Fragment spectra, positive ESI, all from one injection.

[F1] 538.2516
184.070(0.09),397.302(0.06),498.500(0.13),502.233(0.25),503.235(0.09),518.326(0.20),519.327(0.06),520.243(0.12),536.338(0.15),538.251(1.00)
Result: Unknown. Retention 6.6 min.

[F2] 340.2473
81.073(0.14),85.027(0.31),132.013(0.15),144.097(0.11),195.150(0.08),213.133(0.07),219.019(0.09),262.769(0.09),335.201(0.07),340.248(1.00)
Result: Ion formula probably C19H34NO4+. Retention 6.6 min.

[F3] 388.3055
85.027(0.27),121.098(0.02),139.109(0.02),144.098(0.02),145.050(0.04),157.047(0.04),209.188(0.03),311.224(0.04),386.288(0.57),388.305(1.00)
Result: The ion is C21H42NO5+. Retention 6.7 min.

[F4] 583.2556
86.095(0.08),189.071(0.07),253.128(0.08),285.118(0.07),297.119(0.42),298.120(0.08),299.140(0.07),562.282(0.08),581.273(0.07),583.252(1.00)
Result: Ion formula probably C33H35N4O6+. Another ion of the same compound would help confirm this. (p = 0.88). Retention 6.7 min.
Peak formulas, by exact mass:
- 86.095: C5H12N+
- 253.128: C11H17N4O3+
- 285.118: C11H17N4O5+
- 299.140: C22H19O+
- 583.252: precursor

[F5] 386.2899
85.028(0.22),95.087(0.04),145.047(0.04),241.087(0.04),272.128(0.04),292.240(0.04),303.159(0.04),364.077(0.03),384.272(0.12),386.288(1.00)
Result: Ion formula probably C21H40NO5+. Retention 6.7 min.

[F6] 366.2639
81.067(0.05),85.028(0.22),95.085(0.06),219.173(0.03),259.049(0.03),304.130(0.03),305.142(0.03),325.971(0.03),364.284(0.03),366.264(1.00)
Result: Ion formula probably C21H36NO4+. Retention 6.8 min.

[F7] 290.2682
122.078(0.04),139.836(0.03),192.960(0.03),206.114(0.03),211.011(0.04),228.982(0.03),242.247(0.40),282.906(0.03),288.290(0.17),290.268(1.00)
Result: Ion formula probably C16H36NO3+. (p = 0.59). Retention 6.9 min.
Peak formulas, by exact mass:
- 242.247: C15H32NO+ (loss of CH4O2)
- 290.268: precursor

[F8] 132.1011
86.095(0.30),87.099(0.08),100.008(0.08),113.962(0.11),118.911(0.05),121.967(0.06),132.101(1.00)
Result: The ion is C6H14NO2+. This scan alone may not settle the call. Retention 6.9 min.

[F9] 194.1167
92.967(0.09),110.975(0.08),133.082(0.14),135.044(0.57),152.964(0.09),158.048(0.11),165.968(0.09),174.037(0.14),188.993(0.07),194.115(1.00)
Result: Ion formula probably C11H16NO2+. Retention 6.9 min.

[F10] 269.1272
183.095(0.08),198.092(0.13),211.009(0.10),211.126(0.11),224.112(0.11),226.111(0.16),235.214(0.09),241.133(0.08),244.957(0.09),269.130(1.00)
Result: Losses from the precursor: CO to 241.133. Retention 6.9 min.

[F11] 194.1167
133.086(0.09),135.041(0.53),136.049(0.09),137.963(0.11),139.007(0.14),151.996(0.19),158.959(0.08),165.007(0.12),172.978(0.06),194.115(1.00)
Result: Ion formula probably C11H16NO2+. Retention 6.9 min.

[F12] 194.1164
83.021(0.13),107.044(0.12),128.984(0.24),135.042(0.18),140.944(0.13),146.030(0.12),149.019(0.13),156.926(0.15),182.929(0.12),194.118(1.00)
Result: Losses from the precursor: C3H9N to 135.042. Retention 7.0 min.

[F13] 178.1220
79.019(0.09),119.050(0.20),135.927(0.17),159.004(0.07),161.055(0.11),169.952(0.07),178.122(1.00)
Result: The ion is C11H16NO+. This scan alone may not settle the call. Retention 7.0 min.

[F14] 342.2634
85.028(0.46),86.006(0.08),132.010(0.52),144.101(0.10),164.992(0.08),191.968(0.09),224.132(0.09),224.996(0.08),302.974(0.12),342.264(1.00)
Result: Small ions: 85.028 C4H5O2+. Retention 7.0 min.

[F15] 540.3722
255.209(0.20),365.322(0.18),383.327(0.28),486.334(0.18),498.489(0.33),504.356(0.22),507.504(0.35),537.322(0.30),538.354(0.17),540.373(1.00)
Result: No confident match or formula. Retention 7.0 min.

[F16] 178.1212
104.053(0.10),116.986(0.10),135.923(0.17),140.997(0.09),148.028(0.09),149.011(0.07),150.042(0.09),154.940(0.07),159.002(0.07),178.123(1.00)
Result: Ion formula probably C11H16NO+. This scan alone may not settle the call. Retention 7.0 min.

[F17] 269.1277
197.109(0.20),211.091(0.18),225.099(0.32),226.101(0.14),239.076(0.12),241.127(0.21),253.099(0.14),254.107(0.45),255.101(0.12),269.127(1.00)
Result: Ion formula probably C16H17N2O2+. Retention 7.0 min.

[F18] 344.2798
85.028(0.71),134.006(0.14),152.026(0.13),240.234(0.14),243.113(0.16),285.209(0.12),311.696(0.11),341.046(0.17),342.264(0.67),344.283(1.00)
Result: Small ions: 85.028 C4H5O2+. Ranked ion formulas (unconfirmed): C19H38NO4+, score 0.25. Retention 7.0 min.

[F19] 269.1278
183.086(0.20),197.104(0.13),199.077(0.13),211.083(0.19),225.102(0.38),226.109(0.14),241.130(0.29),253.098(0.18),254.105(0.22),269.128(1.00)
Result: Ion C16H17N2O2+, likely [M+H]+ of C16H16N2O2; structure open. Retention 7.1 min.

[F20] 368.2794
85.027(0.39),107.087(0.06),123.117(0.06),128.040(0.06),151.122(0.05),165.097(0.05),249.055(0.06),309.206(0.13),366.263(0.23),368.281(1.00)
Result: Losses from the precursor: C3H9N to 309.206. Small ions: 151.122 C9H15N2+, 123.117 C9H15+. Ranked ion formulas (unconfirmed): C21H38NO4+, score 0.26. Retention 7.1 min.

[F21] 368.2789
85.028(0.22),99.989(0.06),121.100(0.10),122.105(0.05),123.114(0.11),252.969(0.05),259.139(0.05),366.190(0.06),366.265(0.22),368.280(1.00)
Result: Ion formula probably C21H38NO4+. Retention 7.1 min.

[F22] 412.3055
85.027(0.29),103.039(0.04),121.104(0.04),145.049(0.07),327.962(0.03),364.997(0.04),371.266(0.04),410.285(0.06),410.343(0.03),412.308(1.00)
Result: Ranked ion formulas (unconfirmed): C23H42NO5+, score 0.28. Retention 7.1 min.

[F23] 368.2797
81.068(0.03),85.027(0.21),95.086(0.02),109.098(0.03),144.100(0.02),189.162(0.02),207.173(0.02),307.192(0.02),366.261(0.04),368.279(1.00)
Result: Ion formula probably C21H38NO4+. (p = 0.88). Retention 7.2 min.
Peak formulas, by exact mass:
- 81.068: C6H9+
- 85.027: C4H5O2+
- 95.086: C7H11+
- 144.100: C7H14NO2+
- 189.162: C14H21+ (loss of C7H17NO4)
- 207.173: C14H23O+ (loss of C7H15NO3)
- 368.279: precursor

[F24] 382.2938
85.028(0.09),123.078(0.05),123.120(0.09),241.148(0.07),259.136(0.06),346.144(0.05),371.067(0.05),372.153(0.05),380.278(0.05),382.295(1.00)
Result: Ion formula probably C22H40NO4+. Retention 7.2 min.

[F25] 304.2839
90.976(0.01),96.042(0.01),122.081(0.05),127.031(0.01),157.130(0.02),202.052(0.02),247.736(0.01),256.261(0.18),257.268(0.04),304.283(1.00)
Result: Ion formula probably C17H38NO3+. (p = 0.68). Retention 7.3 min.
Peak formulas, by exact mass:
- 122.081: C4H12NO3+ (loss of C13H26)
- 256.261: C16H34NO+ (loss of CH4O2)
- 304.283: precursor

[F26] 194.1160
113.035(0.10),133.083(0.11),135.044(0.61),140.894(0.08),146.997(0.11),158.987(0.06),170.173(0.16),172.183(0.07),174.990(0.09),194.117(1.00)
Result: Ion formula probably C11H16NO2+. This scan alone may not settle the call. Retention 7.3 min.

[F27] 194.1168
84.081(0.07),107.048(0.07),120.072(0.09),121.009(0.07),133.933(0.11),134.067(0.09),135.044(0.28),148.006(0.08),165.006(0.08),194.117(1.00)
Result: Ion C11H16NO2+, likely [M+H]+ of C11H15NO2; structure open. Retention 7.3 min.

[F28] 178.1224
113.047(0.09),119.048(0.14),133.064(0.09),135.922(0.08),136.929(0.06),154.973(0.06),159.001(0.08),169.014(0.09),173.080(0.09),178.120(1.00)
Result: Ion C11H16NO+, likely [M+H]+ of C11H15NO; structure open. Retention 7.3 min.

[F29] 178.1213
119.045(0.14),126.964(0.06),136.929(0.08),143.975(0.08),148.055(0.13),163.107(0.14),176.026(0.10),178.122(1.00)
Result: Ion formula probably C11H16NO+. This scan alone may not settle the call. Retention 7.3 min.

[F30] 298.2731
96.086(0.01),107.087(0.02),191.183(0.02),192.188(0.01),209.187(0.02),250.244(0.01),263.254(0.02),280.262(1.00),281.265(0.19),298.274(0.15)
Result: Ion C18H36NO2+, likely [M+H]+ of C18H35NO2; structure open. This scan alone may not settle the call. (p = 0.72). Retention 7.4 min.
Peak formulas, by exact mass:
- 280.262: C18H34NO+ (loss of H2O)
- 298.274: precursor

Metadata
Source: Mus musculus
Instrument: Bruker impact HD (Q-TOF)
Study design: Maternal and fetal metabolites of pregnant mice at embryonic day 16.5 were profiled by LC-MS.
Sample: time: embryonic day 16.5
Study: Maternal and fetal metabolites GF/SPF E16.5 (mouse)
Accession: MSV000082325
